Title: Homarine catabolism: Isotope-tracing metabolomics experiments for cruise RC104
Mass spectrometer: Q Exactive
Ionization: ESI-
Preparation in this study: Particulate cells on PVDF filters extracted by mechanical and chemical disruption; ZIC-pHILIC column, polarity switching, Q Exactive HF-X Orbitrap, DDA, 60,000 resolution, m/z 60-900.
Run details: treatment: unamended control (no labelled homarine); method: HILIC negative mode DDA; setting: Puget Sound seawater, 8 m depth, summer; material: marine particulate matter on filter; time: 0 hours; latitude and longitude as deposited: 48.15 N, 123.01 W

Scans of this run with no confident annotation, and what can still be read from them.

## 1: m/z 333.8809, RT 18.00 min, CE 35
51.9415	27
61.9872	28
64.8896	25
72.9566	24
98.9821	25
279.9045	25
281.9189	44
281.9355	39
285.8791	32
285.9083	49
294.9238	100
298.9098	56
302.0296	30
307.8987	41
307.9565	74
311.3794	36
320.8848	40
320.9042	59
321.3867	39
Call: Likely inorganic or metal-containing ion.

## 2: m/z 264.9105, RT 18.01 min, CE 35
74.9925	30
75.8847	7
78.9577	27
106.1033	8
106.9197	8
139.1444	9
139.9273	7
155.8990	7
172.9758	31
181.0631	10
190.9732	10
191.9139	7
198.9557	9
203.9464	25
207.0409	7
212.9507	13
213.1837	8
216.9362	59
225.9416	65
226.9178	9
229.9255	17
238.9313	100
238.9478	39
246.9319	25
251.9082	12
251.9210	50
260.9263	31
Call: Likely inorganic or metal-containing ion. The spectrum may be mixed.

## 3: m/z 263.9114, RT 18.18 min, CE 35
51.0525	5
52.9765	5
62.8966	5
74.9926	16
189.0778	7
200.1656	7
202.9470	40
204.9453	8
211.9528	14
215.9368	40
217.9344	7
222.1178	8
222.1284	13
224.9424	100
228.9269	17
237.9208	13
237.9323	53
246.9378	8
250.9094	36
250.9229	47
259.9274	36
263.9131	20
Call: Likely inorganic or metal-containing ion.

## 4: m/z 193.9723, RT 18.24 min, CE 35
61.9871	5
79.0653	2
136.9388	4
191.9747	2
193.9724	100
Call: Likely inorganic or metal-containing ion.

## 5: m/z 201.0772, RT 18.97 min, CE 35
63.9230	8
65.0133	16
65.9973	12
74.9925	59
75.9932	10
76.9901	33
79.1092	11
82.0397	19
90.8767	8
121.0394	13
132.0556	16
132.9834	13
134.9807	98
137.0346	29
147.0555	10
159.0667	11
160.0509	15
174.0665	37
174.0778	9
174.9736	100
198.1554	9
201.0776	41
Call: Neutral losses: HCN to 174.0665, C2H2O to 159.0667. Fragments with one fitting formula: 159.0667 C7H11O4-. Formula: undetermined. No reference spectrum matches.

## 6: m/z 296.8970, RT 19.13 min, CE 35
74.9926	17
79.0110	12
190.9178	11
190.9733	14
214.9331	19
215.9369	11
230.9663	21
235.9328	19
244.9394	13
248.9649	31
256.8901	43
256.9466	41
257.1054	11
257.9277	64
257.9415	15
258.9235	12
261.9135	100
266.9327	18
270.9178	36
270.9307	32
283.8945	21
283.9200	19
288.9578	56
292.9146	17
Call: Likely inorganic or metal-containing ion.

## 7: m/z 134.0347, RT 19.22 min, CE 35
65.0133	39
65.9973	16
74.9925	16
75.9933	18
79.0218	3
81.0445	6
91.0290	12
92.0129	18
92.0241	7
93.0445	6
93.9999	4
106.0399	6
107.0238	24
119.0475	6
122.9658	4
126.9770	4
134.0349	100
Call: Neutral losses: HCN to 107.0238. Formula: undetermined. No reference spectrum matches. The spectrum may be mixed.

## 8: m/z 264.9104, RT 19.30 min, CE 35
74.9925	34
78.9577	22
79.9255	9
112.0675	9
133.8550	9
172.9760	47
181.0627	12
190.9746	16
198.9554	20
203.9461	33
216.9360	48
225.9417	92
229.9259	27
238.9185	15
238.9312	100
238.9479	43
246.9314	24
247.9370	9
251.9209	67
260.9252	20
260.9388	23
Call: Likely inorganic or metal-containing ion.

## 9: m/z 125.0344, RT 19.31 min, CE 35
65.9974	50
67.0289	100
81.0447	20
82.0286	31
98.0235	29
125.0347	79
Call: Neutral losses: HCN to 98.0235, HNCO to 82.0286, CO2 to 81.0447. Formula: undetermined. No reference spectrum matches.

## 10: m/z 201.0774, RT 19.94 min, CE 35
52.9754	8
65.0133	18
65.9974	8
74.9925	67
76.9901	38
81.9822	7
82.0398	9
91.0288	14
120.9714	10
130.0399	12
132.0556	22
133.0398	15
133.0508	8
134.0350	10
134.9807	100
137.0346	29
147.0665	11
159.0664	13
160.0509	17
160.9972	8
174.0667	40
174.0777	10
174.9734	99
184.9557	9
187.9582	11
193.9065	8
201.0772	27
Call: Neutral losses: HCN to 174.0667. Fragments with one fitting formula: 147.0665 C6H11O4-. Formula: undetermined. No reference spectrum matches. The spectrum may be mixed.

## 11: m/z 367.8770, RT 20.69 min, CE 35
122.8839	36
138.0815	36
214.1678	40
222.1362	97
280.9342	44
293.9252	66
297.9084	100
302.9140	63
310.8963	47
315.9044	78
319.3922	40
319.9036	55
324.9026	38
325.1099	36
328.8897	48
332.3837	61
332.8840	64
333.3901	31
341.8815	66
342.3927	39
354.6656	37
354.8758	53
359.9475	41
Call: Likely inorganic or metal-containing ion.

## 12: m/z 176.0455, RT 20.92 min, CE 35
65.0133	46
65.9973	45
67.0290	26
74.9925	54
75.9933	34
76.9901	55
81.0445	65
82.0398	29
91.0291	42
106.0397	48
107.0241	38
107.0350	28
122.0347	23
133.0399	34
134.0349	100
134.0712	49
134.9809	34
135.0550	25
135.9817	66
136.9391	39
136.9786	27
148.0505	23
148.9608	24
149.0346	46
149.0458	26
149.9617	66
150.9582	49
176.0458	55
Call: Neutral losses: HCN to 149.0346, C2H2O to 134.0349, HNCO to 133.0399. Fragments with one fitting formula: 107.0350 C3H7O4-. Formula: undetermined. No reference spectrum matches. The spectrum may be mixed.

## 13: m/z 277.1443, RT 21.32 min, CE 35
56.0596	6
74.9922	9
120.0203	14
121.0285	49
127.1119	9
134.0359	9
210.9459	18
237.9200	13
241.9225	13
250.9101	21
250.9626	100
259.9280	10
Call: C16H21O4-; most likely C16H22O4 as [M-H]-. No structure assigned. Much of the strong signal is not assigned to this ion.

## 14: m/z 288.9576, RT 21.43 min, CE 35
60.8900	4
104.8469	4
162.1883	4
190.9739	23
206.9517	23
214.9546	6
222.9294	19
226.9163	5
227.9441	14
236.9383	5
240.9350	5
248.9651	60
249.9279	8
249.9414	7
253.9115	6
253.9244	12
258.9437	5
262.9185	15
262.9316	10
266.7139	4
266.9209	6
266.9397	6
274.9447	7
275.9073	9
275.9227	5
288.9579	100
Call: Likely inorganic or metal-containing ion.

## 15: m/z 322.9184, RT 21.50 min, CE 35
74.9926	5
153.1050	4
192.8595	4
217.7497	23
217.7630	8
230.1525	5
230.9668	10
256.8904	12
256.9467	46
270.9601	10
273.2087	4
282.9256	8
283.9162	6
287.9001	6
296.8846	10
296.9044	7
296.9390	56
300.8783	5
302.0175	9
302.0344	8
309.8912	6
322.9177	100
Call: Likely inorganic or metal-containing ion.
